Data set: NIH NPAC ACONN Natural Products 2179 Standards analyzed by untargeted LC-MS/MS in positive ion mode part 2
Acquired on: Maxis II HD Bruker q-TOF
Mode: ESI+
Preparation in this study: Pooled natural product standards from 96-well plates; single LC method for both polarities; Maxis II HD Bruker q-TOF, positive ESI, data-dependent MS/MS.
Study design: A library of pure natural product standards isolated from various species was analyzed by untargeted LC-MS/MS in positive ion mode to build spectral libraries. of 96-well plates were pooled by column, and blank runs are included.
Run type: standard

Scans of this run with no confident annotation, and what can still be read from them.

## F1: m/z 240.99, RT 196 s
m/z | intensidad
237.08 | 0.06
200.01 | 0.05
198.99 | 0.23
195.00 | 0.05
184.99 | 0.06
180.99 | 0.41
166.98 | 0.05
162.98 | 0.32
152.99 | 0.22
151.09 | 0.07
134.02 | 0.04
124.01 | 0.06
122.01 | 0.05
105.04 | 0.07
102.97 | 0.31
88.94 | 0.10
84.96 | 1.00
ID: Reads as inorganic or metal-containing ion. Confidence 0.80.

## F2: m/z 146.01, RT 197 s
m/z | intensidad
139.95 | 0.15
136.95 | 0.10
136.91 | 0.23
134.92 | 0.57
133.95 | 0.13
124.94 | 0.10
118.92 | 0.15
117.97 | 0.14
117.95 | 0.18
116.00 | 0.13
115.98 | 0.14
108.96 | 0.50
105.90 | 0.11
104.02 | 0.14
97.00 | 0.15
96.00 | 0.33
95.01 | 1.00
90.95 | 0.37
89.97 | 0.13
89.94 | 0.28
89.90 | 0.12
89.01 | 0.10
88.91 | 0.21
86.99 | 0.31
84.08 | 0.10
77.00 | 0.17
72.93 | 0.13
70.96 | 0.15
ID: Reads as inorganic or metal-containing ion. This scan alone may not settle the call. Confidence 0.75.

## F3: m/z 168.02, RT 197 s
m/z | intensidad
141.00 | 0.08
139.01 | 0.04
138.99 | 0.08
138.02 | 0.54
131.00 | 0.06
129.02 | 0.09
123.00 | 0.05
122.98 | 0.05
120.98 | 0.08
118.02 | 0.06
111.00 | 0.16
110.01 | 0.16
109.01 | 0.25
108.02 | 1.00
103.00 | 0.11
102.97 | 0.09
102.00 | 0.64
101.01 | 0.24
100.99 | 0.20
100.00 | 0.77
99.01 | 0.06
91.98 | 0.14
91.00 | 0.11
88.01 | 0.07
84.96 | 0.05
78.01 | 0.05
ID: Reads as magnesium adduct ion (MgC5H8N2OS+). Confidence 0.67.

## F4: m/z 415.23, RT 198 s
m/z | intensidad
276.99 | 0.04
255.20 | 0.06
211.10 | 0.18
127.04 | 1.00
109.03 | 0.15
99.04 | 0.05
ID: Ion formula probably C21H35O8+. Confidence 0.53.

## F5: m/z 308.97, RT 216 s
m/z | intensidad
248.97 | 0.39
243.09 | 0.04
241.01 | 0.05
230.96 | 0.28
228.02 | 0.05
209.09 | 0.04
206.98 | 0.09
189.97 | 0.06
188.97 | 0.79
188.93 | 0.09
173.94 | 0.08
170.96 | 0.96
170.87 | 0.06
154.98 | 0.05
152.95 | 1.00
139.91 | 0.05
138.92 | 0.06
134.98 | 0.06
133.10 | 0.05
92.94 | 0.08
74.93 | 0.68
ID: Reads as inorganic or metal-containing ion. Confidence 0.80.

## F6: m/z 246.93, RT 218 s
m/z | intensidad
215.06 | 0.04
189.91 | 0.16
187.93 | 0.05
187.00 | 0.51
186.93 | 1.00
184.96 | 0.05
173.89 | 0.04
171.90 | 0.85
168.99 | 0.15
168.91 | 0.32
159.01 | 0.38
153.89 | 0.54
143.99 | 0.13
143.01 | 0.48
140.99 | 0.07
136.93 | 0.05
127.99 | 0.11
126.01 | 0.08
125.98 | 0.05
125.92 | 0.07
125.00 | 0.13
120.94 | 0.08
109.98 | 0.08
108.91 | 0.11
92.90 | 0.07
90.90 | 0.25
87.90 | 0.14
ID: Reads as inorganic or metal-containing ion. This scan alone may not settle the call. Confidence 0.77.

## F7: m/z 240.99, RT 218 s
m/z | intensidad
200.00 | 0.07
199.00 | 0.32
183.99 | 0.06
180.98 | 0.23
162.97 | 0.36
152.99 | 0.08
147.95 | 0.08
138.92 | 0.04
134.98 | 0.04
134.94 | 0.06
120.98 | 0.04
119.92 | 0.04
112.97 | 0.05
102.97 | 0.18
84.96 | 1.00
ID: Reads as inorganic or metal-containing ion. Confidence 0.80.

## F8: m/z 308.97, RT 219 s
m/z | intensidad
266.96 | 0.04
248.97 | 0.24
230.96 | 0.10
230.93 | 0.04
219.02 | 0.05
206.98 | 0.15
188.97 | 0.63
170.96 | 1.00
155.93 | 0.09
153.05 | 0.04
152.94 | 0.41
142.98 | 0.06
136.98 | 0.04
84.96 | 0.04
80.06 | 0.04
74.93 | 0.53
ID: Reads as inorganic or metal-containing ion. Confidence 0.80.

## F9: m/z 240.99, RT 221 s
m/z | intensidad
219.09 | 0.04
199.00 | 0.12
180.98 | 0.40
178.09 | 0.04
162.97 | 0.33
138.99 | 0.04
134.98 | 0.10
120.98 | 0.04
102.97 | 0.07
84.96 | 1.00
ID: Reads as inorganic or metal-containing ion. Confidence 0.80.

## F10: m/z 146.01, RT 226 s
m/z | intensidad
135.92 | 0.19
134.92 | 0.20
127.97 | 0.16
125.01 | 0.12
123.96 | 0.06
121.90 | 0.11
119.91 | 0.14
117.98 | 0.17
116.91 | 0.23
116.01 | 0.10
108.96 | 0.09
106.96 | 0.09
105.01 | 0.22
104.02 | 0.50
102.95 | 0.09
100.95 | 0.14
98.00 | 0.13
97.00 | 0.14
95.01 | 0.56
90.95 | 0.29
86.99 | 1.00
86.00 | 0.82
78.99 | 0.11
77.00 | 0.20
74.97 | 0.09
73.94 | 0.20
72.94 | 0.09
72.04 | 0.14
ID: Reads as inorganic or metal-containing ion. This scan alone may not settle the call. Confidence 0.77.

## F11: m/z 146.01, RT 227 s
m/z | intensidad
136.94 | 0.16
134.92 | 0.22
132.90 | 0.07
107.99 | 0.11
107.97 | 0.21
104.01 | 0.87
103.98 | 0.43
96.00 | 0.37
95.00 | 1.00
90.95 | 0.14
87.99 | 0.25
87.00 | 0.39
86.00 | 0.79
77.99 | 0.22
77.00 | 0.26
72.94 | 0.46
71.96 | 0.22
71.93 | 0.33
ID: Reads as inorganic or metal-containing ion. This scan alone may not settle the call. Confidence 0.76.

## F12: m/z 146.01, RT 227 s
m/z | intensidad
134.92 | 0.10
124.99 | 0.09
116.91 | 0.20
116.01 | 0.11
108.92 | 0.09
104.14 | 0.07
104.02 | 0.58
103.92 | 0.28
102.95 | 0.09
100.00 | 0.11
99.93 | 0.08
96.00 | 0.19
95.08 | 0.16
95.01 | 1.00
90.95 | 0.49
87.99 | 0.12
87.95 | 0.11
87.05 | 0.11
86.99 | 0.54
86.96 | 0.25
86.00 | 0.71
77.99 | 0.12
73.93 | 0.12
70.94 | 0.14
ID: Reads as inorganic or metal-containing ion. This scan alone may not settle the call. Confidence 0.72.

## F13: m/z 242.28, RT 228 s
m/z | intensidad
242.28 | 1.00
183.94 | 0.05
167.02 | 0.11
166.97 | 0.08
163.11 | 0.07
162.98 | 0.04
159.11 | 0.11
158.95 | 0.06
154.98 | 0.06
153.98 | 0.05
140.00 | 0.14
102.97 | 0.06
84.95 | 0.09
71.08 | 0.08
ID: Ion formula probably C16H36N+. This scan alone may not settle the call.

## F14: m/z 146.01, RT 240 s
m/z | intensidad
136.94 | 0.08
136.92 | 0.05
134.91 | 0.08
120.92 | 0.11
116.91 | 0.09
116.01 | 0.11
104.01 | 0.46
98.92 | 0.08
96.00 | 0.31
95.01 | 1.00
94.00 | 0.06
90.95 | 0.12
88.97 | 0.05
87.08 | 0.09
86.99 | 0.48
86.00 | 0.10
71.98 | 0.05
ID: Reads as inorganic or metal-containing ion. This scan alone may not settle the call. Confidence 0.75.

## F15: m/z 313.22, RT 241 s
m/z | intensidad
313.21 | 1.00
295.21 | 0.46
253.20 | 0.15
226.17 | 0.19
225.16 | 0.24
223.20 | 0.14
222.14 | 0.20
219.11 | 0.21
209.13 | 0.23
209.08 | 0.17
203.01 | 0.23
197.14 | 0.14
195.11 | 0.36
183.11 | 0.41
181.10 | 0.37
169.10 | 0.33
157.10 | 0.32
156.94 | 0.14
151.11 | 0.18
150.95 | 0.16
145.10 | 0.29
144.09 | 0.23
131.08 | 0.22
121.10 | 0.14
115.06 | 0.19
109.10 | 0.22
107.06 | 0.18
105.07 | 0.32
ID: Ion formula probably C21H29O2+.

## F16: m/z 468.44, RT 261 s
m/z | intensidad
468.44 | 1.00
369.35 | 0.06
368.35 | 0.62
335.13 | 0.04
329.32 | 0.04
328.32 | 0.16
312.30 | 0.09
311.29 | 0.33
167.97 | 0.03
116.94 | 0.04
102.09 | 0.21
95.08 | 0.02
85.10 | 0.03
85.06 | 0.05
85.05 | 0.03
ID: Tentatively CCCCCCCCCCCCCCCCCC(=O)OCCN1C(C)(C)CC(O)CC1(C)C or a related isomer (C29H57NO3, [M+H]+). Confidence 0.68.
Candidates for C29H57NO3 [M+H]+, with the chance of each: CCCCCCCCCCCCCCCCCC(=O)OCCN1C(C)(C)CC(O)CC1(C)C: 0.68; none of these: 0.32

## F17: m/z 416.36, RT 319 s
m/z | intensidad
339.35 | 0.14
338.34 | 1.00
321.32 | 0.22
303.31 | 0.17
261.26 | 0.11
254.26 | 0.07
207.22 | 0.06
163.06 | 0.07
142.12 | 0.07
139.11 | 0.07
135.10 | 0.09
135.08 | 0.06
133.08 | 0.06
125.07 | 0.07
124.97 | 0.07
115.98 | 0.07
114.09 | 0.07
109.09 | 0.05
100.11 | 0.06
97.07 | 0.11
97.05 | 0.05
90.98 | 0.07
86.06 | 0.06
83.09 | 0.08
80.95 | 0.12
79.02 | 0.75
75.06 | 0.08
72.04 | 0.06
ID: Ion formula probably C27H46NO2+. This scan alone may not settle the call.

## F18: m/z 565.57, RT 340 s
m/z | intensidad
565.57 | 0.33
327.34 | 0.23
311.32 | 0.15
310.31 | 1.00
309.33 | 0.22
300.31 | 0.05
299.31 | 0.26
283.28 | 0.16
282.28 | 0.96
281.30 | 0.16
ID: [M+H]+ of C36H72N2O2; probably N-[2-(hexadecanoylamino)ethyl]octadecanamide, CCCCCCCCCCCCCCCCCC(=O)NCCNC(=O)CCCCCCCCCCCCCCC or a near isomer. Confidence 0.73.
Candidates for C36H72N2O2 [M+H]+, with the chance of each: N-[2-(hexadecanoylamino)ethyl]octadecanamide, CCCCCCCCCCCCCCCCCC(=O)NCCNC(=O)CCCCCCCCCCCCCCC: 0.73; none of these: 0.27

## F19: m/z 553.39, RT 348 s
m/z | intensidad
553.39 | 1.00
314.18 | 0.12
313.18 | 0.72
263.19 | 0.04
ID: Ion formula probably C30H58NaO5S+. Confidence 0.71.
Candidates for C30H58O5S [M+Na]+, with the chance of each: Didodecyl 3,3'-sulphinylbispropionate, CCCCCCCCCCCCOC(=O)CC[S+]([O-])CCC(=O)OCCCCCCCCCCCC: 0.37; none of these: 0.63
